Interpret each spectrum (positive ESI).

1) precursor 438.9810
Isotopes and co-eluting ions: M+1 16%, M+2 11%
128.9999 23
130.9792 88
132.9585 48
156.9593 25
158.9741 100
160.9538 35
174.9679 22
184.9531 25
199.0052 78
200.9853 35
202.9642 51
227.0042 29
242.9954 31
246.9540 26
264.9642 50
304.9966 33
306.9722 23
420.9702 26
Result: Reads as inorganic or metal-containing ion. (p = 0.80). Retention time: 76 s. Collision energy 32.

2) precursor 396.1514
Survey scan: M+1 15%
84.0445 14 C4H6NO+
110.0715 82 C5H8N3+
156.0770 100 C6H10N3O2+
195.0764 5 C9H11N2O3+
249.0981 4 C11H13N4O3+ (loss of C5H9NO4)
378.1413 4 C16H20N5O6+ (loss of H2O)
396.1517 73 C16H22N5O7+ (precursor)
Result: [M+H-H2O]+ of C16H23N5O8; a weak lead is NC(CCC(=O)O)C(=O)NC(CCC(=O)O)C(=O)NC(Cc1cnc[nH]1)C(=O)O or something close to it. Class: Polypeptides. (p = 0.52). Retention time: 76 s. Collision energy 32.
Chance of each structure: 0.30 NC(CCC(=O)O)C(=O)NC(CCC(=O)O)C(=O)NC(Cc1cnc[nH]1)C(=O)O as [M+H-H2O]+ | 0.09 O=C(O)CCC(NC(=O)C1CCC(=O)N1)C(=O)NC(Cc1cnc[nH]1)C(=O)O as [M+H]+ (in silico) | 0.61 not listed

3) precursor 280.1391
72.0809 14 C4H10N+
118.0868 6 C5H12NO2+ (loss of C6H10O5)
123.0532 21
150.0926 6
152.0329 8
168.1019 13 C9H14NO2+ (loss of C2H8O5)
175.0863 10
186.1124 25 C9H16NO3+ (loss of C2H6O4)
196.0980 11
198.1132 18 C10H16NO3+ (loss of CH6O4)
214.1076 36 C10H16NO4+ (loss of CH6O3)
216.1239 30 C10H18NO4+ (loss of CH2O2 + H2O)
232.1177 25 C10H18NO5+ (loss of CH4O2)
234.1349 12
235.0693 15
244.1186 32 C11H18NO5+ (loss of 2 H2O)
262.1288 100 C11H20NO6+ (loss of H2O)
263.0636 21
Result: [M+H]+ of C11H21NO7; a weak lead is CC(C)C(NC(C=O)C(O)C(O)C(O)CO)C(=O)O or something close to it. Class: Carboxylic acids and derivatives. (p = 0.66) The spectrum may be mixed. Retention time: 76 s. Collision energy 32.
Chance of each structure for C11H21NO7 [M+H]+: 0.20 CC(C)C(NC(C=O)C(O)C(O)C(O)CO)C(=O)O | 0.05 CC(C)C(NCC(=O)C(O)C(O)C(O)CO)C(=O)O | 0.03 N-(1-Deoxy-1-fructosyl)valine, CC(C)C(NCC1(O)OC(CO)C(O)C1O)C(=O)O | 0.72 not listed

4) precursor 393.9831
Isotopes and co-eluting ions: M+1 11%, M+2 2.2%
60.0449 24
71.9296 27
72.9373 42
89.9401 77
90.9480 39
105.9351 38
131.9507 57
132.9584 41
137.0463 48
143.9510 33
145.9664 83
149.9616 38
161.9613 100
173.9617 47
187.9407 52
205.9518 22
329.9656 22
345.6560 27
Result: Reads as inorganic or metal-containing ion. (p = 0.80). Retention time: 77 s. Collision energy 32.

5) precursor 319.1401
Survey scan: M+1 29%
110.0714 77 C5H8N3+
136.0757 15 C8H10NO+ (loss of C7H9N3O3)
156.0769 100 C6H10N3O2+ (loss of C9H9NO2)
166.0611 5 C7H8N3O2+ (loss of C8H11NO2)
228.1137 5 C13H14N3O+ (loss of C2H5NO3)
273.1351 7 C14H17N4O2+ (loss of CH2O2)
284.1013 4
301.1295 22 C15H17N4O3+ (loss of H2O)
319.1401 32 C15H19N4O4+ (precursor)
Result: Likely YH dipeptide, NC(Cc1ccc(O)cc1)C(=O)NC(Cc1cnc[nH]1)C(=O)O or a close isomer (C15H18N4O4, [M+H]+). Class: Carboxylic acids and derivatives. (p = 0.76). Retention time: 77 s. Collision energy 32.
Chance of each structure for C15H18N4O4 [M+H]+: 0.76 YH dipeptide, NC(Cc1ccc(O)cc1)C(=O)NC(Cc1cnc[nH]1)C(=O)O | 0.24 not listed

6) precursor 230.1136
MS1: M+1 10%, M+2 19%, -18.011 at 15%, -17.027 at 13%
60.0811 5 C3H10N+ (loss of C6H6N2O4)
70.0652 13 C4H8N+ (loss of C5H8N2O4)
84.0446 4 C4H6NO+ (loss of C5H10N2O3)
87.0553 11 C3H7N2O+ (loss of C6H9NO3)
116.0706 34 C5H10NO2+ (loss of C4H6N2O2)
125.0711 12 C6H9N2O+ (loss of C3H7NO3)
127.0324 12
142.0863 12 C7H12NO2+ (loss of C2H4N2O2)
143.0896 18
171.0766 44 C7H11N2O3+ (loss of C2H5NO)
186.1062 7
195.0764 44 C9H11N2O3+ (loss of H2O + NH3)
196.0605 100
196.1017 4
212.1023 8 C9H14N3O3+ (loss of H2O)
213.0866 40 C9H13N2O4+ (loss of NH3)
230.1119 8 C9H16N3O4+ (precursor)
Result: Ion formula C9H16N3O4+; adduct and structure open. Class: Carboxylic acids and derivatives. (p = 1.00). Retention time: 78 s. Collision energy 32.

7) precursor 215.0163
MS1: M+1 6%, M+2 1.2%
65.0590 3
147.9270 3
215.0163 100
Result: Ion formula C6H8NaO7+; adduct and structure open. Another ion of the same compound would help confirm this. Retention time: 78 s. Collision energy 32.

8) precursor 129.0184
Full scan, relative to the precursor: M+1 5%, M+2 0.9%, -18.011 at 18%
68.9973 100 C3HO2+ (loss of C2H4O2)
84.0449 11
87.0079 15 C3H3O3+ (loss of C2H2O)
129.0189 11 C5H5O4+ (precursor)
Result: Ion formula C5H5O4+; adduct and structure open. This scan alone may not settle the call. (p = 0.97). Retention time: 78 s. Collision energy 32.
Chance of each structure for C5H4O4 [M+H]+: 0.11 4,5-dihydroxypyran-2-one, O=c1cc(O)c(O)co1 | 0.04 2-methylidene-1,3-dioxane-4,6-dione, C=C1OC(=O)CC(=O)O1 | 0.04 O=C1C=C(O)OC(=O)C1 (in silico) | 0.03 1,4-dioxepine-5,7-dione, O=C1CC(=O)OC=CO1 | 0.78 not listed

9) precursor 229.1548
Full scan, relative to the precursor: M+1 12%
58.0653 1 C3H8N+ (loss of C8H13NO3)
60.0811 2 C3H10N+ protonated trimethylamine
70.0654 5 C4H8N+ pyrrolinium (proline/pyrrolidine immonium)
100.0755 1 C5H10NO+ (loss of C6H11NO2)
114.0552 1 C5H8NO2+ (loss of C6H13NO)
116.0706 1 C5H10NO2+ (loss of C6H11NO)
124.0758 1 C7H10NO+ (loss of C4H11NO2)
142.0608 1
142.0865 13 C7H12NO2+ (loss of C4H9NO)
170.0812 1 C8H12NO3+ (loss of C3H9N)
192.9797 1
210.9882 1
229.1550 100 C11H21N2O3+ (precursor)
Result: [M]+ of C11H21N2O3, probably Tmap, CC(C(=O)N1CCCC1C(=O)[O-])[N+](C)(C)C. Class: Carboxylic acids and derivatives. (p = 0.70). Retention time: 79 s. Collision energy 32.
Chance of each structure for C11H20N2O3 [M]+: 0.70 Tmap, CC(C(=O)N1CCCC1C(=O)[O-])[N+](C)(C)C | 0.30 not listed

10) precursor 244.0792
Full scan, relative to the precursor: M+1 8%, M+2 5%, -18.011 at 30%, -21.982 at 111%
61.0156 1
72.0809 1 C4H10N+ (loss of C4H5NaO6)
84.0446 4 C4H6NO+ (loss of C4H9NaO5)
104.1067 1 C5H14NO+ (loss of C3HNaO5)
124.0371 1 C4H7NNaO2+ (loss of C4H8O4)
124.9902 1
130.0500 1 C5H8NO3+ (loss of C3H7NaO3)
134.0438 1
137.0461 1
143.0311 1 C4H8NaO4+ (loss of C4H7NO2)
144.1017 1
148.0371 1
196.0964 1
198.1139 2
222.0323 1
226.0684 12 C8H13NNaO5+ (loss of H2O)
226.1140 1
244.0785 100 C8H15NNaO6+ (precursor)
Result: [M+Na]+ of C8H15NO6; a weak lead is N-acetylglucosamine, CC(=O)NC1C(O)OC(CO)C(O)C1O or something close to it. Class: Organooxygen compounds. (p = 0.55). Retention time: 79 s. Collision energy 32.
Chance of each structure for C8H15NO6 [M+Na]+: 0.27 N-acetylglucosamine, CC(=O)NC1C(O)OC(CO)C(O)C1O | 0.08 N-Acetyl-D-Mannosamine, CC(=O)NC(C=O)C(O)C(O)C(O)CO | 0.06 CN(C=O)C1C(O)OC(CO)C(O)C1O | 0.59 not listed

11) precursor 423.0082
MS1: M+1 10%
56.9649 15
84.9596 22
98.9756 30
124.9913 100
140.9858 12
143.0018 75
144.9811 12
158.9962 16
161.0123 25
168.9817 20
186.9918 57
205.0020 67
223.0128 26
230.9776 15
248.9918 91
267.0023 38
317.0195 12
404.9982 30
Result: Likely calcium adduct ion: CaC13H14NO11Na+. (p = 0.69). Retention time: 79 s. Collision energy 32.

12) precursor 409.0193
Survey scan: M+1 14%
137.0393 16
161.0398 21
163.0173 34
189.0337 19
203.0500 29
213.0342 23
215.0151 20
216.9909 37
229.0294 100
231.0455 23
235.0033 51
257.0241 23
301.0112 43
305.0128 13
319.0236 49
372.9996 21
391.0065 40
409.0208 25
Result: Reads as metal adduct ion. (p = 0.76). Retention time: 79 s. Collision energy 32.

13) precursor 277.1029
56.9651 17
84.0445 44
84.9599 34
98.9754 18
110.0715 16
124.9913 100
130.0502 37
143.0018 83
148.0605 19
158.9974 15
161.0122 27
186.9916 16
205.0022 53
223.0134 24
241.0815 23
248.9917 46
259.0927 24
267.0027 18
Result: Likely formula C10H16N2O7 ([M+H]+, ion C10H17N2O7+). Some main peaks are unassigned, so the spectrum may be mixed. The spectrum may be mixed. Retention time: 79 s. Collision energy 32.

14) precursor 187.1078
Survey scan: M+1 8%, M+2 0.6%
70.0654 7 C4H8N+ (loss of C4H7NO3)
116.0707 100 C5H10NO2+ (loss of C3H5NO)
187.1081 17 C8H15N2O3+ (precursor)
Result: Likely Alanyl-proline, CC(N)C(=O)N1CCCC1C(=O)O or a close isomer (C8H14N2O3, [M+H]+). Class: Carboxylic acids and derivatives. (p = 0.74). Retention time: 80 s. Collision energy 32.
Chance of each structure for C8H14N2O3 [M+H]+: 0.74 Alanyl-proline, CC(N)C(=O)N1CCCC1C(=O)O | 0.26 not listed

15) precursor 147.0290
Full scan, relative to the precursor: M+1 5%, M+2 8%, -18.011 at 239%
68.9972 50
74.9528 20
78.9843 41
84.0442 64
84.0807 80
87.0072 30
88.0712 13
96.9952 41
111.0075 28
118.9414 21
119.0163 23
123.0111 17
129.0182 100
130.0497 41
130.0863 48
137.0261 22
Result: Neutral losses: H2O to 129.0182, 2 H2O to 111.0075, C2H4O2 to 87.0072. By mass alone: 129.0182 C5H5O4+, 87.0072 C3H3O3+, 84.0442 C4H6NO+. Retention time: 80 s. Collision energy 32.

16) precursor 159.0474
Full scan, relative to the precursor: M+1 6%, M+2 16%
62.9899 6 CH3OS+ (loss of C6H8O)
78.9847 17 CH3O2S+ (loss of C6H8)
79.0543 3 C6H7+ (loss of CH4O2S)
81.0700 4 C6H9+ (loss of CH2O2S)
96.9953 19
103.0212 2 C4H7OS+ (loss of C3H4O)
115.0211 8 C5H7OS+ (loss of C2H4O)
117.0004 13 C4H5O2S+ (loss of C3H6)
123.0109 5
124.9902 4
129.0368 4 C6H9OS+ (loss of CH2O)
131.0161 25 C5H7O2S+ (loss of C2H4)
131.0489 2
133.0317 5 C5H9O2S+ (loss of C2H2)
135.0110 7
147.0475 6
149.0266 3
159.0473 100 C7H11O2S+ (precursor)
Result: Tentative composition C7H11O2S+. Another ion of the same compound would help confirm this. (p = 0.82). Retention time: 80 s. Collision energy 32.

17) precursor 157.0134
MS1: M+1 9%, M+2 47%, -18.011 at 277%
68.9972 22 C3HO2+ (loss of C3H4O3)
111.0079 88 C5H3O3+ (loss of CH2O2)
111.0747 8
139.0027 100
Result: [M+H-H2O]+ of C6H6O6; a weak lead is Aconitic acid, O=C(O)C=C(CC(=O)O)C(=O)O or something close to it. (p = 0.51). Retention time: 80 s. Collision energy 32.
Chance of each structure: 0.30 Citric acid, O=C(O)CC(O)(CC(=O)O)C(=O)O as [M+H-2H2O]+ | 0.19 Aconitic acid, O=C(O)C=C(CC(=O)O)C(=O)O as [M+H-H2O]+ | 0.03 3,4-dihydroxyhexa-2,4-dienedioic acid, O=C(O)C=C(O)C(O)=CC(=O)O as [M+H-H2O]+ | 0.48 not listed

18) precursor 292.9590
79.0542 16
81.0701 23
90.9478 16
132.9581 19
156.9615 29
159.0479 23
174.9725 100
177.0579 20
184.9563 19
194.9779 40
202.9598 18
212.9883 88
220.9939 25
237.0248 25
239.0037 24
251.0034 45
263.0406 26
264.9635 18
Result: Reads as inorganic or metal-containing ion. This scan alone may not settle the call. (p = 0.78). Retention time: 81 s. Collision energy 32.

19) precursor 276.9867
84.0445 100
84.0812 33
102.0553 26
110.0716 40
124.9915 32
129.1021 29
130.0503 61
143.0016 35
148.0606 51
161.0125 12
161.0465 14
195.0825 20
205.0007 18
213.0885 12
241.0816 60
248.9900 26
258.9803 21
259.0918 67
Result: Likely calcium adduct ion: CaC7H9O9+. This scan alone may not settle the call. (p = 0.79) The spectrum may be mixed. Retention time: 81 s. Collision energy 32.

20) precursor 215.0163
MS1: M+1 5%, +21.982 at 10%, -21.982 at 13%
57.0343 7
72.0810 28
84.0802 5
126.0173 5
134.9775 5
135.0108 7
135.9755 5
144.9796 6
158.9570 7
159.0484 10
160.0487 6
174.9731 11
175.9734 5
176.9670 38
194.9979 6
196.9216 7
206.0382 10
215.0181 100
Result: No confident match or formula. Retention time: 82 s. Collision energy 32.

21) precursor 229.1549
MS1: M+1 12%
58.0654 1 C3H8N+ (loss of C8H13NO3)
60.0810 2 C3H10N+ (loss of C8H11NO3)
70.0653 4 C4H8N+ (loss of C7H13NO3)
72.0807 1 C4H10N+ (loss of C7H11NO3)
84.0440 1 C4H6NO+ (loss of C7H15NO2)
86.0966 1 C5H12N+ (loss of C6H9NO3)
114.0552 1 C5H8NO2+ (loss of C6H13NO)
116.0709 1 C5H10NO2+ (loss of C6H11NO)
124.0763 2 C7H10NO+ (loss of C4H11NO2)
142.0864 13 C7H12NO2+ (loss of C4H9NO)
155.9746 2
170.0811 1 C8H12NO3+ (loss of C3H9N)
177.0586 1
183.9696 1
192.9813 1
201.9788 1
210.9915 1
229.1548 100 C11H21N2O3+ (precursor)
Result: Tentatively Tmap, CC(C(=O)N1CCCC1C(=O)[O-])[N+](C)(C)C (C11H21N2O3, [M]+). Class: Carboxylic acids and derivatives. (p = 0.68). Retention time: 82 s. Collision energy 32.
Chance of each structure for C11H20N2O3 [M]+: 0.68 Tmap, CC(C(=O)N1CCCC1C(=O)[O-])[N+](C)(C)C | 0.32 not listed

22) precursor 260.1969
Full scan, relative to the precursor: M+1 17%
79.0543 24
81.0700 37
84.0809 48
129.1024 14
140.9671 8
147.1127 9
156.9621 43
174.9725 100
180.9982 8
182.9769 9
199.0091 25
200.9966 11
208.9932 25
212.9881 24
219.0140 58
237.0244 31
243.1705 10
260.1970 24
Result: Likely formula C12H25N3O3 ([M+H]+, ion C12H26N3O3+). Some main peaks are unassigned, so the spectrum may be mixed. Retention time: 82 s. Collision energy 32.

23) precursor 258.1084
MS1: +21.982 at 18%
84.0448 5 C4H6NO+ (loss of C6H10N2O4)
86.0961 4 C5H12N+ (loss of C5H4N2O5)
104.1071 75
124.9998 10
126.0663 100 C5H8N3O+ (loss of C5H8O4)
130.0503 7 C5H8NO3+ (loss of C5H8N2O2)
160.0491 20
178.0599 9
184.0727 8 C7H10N3O3+ (loss of C3H6O2)
258.1063 29 C10H16N3O5+ (precursor)
Result: Likely formula C10H15N3O5 ([M+H]+, ion C10H16N3O5+). (p = 0.86). Retention time: 83 s. Collision energy 32.
Chance of each structure for C10H15N3O5 [M+H]+: 0.26 5-Methylcytidine, Cc1cn(C2OC(CO)C(O)C2O)c(=O)nc1N | 0.05 N4-methylcytidine, CNc1ccn(C2OC(CO)C(O)C2O)c(=O)n1 | 0.69 not listed

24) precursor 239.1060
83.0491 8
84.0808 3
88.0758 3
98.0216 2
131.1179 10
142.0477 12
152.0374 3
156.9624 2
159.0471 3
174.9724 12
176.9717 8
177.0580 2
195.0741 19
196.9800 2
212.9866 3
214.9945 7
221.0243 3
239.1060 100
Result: Tentative composition C8H19N2O4S+. The spectrum may be mixed. Retention time: 84 s. Collision energy 32.

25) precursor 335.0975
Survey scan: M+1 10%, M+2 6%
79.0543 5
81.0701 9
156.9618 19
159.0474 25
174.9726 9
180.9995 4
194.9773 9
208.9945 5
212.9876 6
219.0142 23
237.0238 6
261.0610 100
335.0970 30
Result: Candidate ion formulas, none certain: C13H19O10+ (75% of fragment height). Under C13H19O10+: main product ions: 261.0610 C10H13O8+, 237.0238 C7H9O9+, 219.0142 C7H7O8+, 212.9876 C4H5O10+, 194.9773 C4H3O9+, 174.9726 CH3O10+, 156.9618 CHO9+, 81.0701 C6H9+, 79.0543 C6H7+. Retention time: 85 s. Collision energy 32.

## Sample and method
Organism or sample type: Homo sapiens
Acquired on: Thermo Q Exactive HF-X Orbitrap
Birth outcome: Not-live birth
Clinical group: normal semen quality
Material: seminal plasma
Run details: seminal quality: NSQ; chromatography: Reversed phase; Acquity UPLC HSS T3 C18 (100 x 2.1mm, 1.8um)
Dataset: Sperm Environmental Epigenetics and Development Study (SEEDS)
